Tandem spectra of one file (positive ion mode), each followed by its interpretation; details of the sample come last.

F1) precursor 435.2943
97.0615 5
113.1347 5
153.1298 4
157.1201 5
171.1411 4
237.2217 19 C16H29O+ (loss of C6H14O7)
253.1409 4
255.2332 100 C16H31O2+ (loss of C6H12O6)
255.2762 7
256.2346 10
298.0614 4
299.2074 5
358.2722 5
377.2110 5
417.2455 5
433.2632 7
433.3051 5
Annotation?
Tentative composition C22H43O8+. Estimated probability 0.58. Retention 268 s.
Ranked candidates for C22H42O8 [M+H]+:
- 16-(beta-glucopyranosyloxy)hexadecanoic acid, O=C(O)CCCCCCCCCCCCCCCOC1OC(CO)C(O)C(O)C1O, p=0.19
- other, p=0.81

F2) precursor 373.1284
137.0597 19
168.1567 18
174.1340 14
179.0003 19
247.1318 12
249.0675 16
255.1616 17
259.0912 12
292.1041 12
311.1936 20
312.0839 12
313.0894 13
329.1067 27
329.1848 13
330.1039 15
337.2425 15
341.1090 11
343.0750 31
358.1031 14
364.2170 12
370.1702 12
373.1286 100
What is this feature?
The ion is C20H21O7+. This scan alone may not settle the call. Some main peaks are unassigned, so the spectrum may be mixed. Retention 269 s.

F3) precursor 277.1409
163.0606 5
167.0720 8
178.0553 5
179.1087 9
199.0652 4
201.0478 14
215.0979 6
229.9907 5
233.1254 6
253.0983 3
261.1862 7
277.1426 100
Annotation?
Tentative composition C14H22NaO4+. This scan alone may not settle the call. Retention 270 s.

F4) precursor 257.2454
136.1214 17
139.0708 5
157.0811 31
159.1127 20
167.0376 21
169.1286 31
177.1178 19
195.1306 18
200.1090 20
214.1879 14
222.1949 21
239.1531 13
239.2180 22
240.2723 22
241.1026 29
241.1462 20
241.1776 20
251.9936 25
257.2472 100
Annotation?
Tentative composition C16H33O2+. This scan alone may not settle the call. Some main peaks are unassigned, so the spectrum may be mixed. Retention 270 s.

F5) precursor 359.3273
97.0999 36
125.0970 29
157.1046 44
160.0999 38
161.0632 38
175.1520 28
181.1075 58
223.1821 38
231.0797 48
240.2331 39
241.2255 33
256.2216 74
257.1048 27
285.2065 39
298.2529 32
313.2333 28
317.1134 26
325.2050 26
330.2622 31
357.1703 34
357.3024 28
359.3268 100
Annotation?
The ion is C20H43N2O3+. This scan alone may not settle the call. Some main peaks are unassigned, so the spectrum may be mixed. Retention 273 s.

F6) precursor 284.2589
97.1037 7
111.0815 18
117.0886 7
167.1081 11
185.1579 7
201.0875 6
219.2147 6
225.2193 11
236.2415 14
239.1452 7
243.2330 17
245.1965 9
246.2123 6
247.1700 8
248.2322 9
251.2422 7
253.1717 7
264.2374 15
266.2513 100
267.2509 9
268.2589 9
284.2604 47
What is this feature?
Tentative composition C17H34NO2+. Retention 276 s.

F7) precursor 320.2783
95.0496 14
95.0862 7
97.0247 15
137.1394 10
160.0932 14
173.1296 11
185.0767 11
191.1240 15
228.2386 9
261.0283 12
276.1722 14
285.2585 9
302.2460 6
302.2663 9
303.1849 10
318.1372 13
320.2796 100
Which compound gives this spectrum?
Tentative composition C17H38NO4+. This scan alone may not settle the call. Retention 276 s.

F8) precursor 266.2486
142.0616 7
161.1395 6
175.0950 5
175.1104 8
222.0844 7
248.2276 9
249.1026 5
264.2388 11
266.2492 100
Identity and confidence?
Tentative composition C17H32NO+. This scan alone may not settle the call. Retention 277 s.

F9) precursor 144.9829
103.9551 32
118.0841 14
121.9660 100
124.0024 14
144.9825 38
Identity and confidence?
Tentative composition C5H2N2NaS+. Some main peaks are unassigned, so the spectrum may be mixed. Retention 285 s.

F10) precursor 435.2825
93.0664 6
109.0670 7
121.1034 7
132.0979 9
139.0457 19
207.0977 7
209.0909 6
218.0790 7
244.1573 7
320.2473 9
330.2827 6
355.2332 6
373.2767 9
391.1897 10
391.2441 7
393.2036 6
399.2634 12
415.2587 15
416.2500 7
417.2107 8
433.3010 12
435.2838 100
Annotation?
Precursor loses 2 H2O to 399.2634. No confident formula. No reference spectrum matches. Retention 288 s.

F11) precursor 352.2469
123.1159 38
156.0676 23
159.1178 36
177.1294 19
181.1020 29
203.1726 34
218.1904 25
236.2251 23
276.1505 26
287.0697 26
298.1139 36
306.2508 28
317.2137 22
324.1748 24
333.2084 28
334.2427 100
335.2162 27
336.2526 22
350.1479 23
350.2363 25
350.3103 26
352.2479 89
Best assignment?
Tentative composition C20H34NO4+. Some main peaks are unassigned, so the spectrum may be mixed. Retention 288 s.

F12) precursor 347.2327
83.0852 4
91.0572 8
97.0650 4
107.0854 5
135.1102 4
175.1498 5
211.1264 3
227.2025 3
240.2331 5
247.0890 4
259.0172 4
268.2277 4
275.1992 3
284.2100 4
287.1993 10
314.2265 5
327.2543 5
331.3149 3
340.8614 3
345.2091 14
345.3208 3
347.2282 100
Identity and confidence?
By mass alone: 107.0854 C8H11+, 83.0852 C6H11+. No confident formula. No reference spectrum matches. Retention 296 s.

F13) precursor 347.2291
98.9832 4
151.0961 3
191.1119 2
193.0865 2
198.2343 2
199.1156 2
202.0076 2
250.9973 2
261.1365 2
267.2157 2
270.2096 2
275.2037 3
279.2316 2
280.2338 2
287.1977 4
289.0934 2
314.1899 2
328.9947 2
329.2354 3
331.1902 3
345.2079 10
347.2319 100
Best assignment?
Tentative composition C20H31N2O3+. This scan alone may not settle the call. Retention 296 s.

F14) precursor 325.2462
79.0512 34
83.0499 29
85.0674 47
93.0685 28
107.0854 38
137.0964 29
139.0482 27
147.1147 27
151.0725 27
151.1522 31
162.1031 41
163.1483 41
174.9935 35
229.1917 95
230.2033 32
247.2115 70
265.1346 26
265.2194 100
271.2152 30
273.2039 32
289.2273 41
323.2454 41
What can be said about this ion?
Tentative composition C18H33N2O3+. This scan alone may not settle the call. Some main peaks are unassigned, so the spectrum may be mixed. Retention 297 s.

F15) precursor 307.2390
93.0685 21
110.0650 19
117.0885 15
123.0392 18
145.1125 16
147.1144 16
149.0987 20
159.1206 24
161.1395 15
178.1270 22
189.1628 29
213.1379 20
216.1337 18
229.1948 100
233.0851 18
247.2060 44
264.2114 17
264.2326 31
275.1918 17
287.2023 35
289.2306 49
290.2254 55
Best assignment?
Precursor loses H2O to 289.2306, HNCO to 264.2326. No confident formula. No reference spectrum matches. Retention 301 s.

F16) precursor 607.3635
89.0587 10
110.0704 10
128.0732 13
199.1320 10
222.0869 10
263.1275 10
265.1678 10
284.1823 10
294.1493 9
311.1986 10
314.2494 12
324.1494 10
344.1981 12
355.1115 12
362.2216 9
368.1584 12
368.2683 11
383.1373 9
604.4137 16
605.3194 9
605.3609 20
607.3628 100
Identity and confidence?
Tentative composition C28H56NaO12+. This ion alone may not settle the call. Retention 302 s.

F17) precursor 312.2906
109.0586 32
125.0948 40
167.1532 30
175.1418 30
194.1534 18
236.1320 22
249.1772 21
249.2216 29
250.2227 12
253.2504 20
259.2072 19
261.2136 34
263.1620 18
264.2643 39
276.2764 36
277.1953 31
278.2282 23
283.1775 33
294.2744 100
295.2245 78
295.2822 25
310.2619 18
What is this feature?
The ion is C19H38NO2+. This scan alone may not settle the call. Some main peaks are unassigned, so the spectrum may be mixed. Retention 307 s.

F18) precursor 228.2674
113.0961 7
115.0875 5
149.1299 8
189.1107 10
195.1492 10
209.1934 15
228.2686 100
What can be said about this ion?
Tentative composition C15H34N+. This scan alone may not settle the call. Retention 310 s.

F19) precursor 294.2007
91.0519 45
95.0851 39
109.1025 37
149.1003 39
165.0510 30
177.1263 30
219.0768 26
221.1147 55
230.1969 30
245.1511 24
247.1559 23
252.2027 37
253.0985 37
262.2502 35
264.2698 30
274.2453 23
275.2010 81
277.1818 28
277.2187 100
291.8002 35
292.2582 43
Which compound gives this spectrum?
The ion is C15H29NNaO3+. This ion alone may not settle the call. Retention 310 s.

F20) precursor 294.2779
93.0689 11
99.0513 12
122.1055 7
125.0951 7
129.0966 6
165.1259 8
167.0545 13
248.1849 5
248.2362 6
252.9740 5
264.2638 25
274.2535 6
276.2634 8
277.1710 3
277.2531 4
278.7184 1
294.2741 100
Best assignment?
Precursor loses NH3 to 277.2531, C2H6O to 248.2362. No confident formula. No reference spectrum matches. Retention 311 s.

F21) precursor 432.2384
111.0438 9 C6H7O2+
119.0846 81 C9H11+
121.0396 15
135.0738 16
147.0672 13
162.0946 10
202.1012 10
203.0134 12
203.1444 8 C14H19O+
213.1550 13
215.1437 11 C15H19O+
254.1589 10 C10H24NO6+ (loss of C14H10)
277.1133 11
279.1325 12
281.1385 47 C15H21O5+ (loss of C9H13NO)
282.1397 11
290.0759 8
387.3124 11
415.2121 100 C24H31O6+ (loss of NH3)
416.2156 14
417.2176 10
417.2638 9
What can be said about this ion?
Tentatively Cc1ccc(C2OCC(C3OC(c4ccc(C)c(C)c4)OC3C(O)CO)O2)cc1C or a related isomer (C24H30O6, [M+NH4]+). This scan alone may not settle the call. Estimated probability 0.50. Retention 314 s.
Ranked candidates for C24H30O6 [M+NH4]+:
- CCc1ccc(C2OC3COC(c4ccc(CC)cc4)OC3C(C(O)CO)O2)cc1, p=0.06
- Dimethyldibenzylidene sorbitol, Cc1ccc(C2OC3COC(c4ccc(C)c(C)c4)OC3C(C(O)CO)O2)cc1C, p=0.05
- Cc1ccc(C2OCC(C3OC(c4ccc(C)c(C)c4)OC3C(O)CO)O2)cc1C, p=0.05
- Cc1ccc(C2OCC(C(O)C(O)C3COC(c4ccc(C)c(C)c4)O3)O2)cc1C, p=0.04
- Cc1cc(C)cc(C2OC3COC(c4cc(C)cc(C)c4)OC3C(C(O)CO)O2)c1, p=0.03
- other, p=0.77

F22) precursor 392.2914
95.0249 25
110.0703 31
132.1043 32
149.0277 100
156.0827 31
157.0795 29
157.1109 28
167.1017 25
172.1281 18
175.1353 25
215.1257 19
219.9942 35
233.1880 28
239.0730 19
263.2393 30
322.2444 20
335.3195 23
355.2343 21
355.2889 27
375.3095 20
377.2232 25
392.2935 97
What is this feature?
Tentative composition C22H38N3O3+. This scan alone may not settle the call. Some main peaks are unassigned, so the spectrum may be mixed. Retention 317 s.

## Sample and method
Sample origin: Homo sapiens
MS platform: maXis
Preparation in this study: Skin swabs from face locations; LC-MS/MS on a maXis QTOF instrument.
Time: day 14, 0 hours after use
Material: facial skin swab
Treatment: Colgate facial cleanser
Dataset: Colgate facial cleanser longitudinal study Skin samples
Keywords: Facial cleanser, skin, temporal
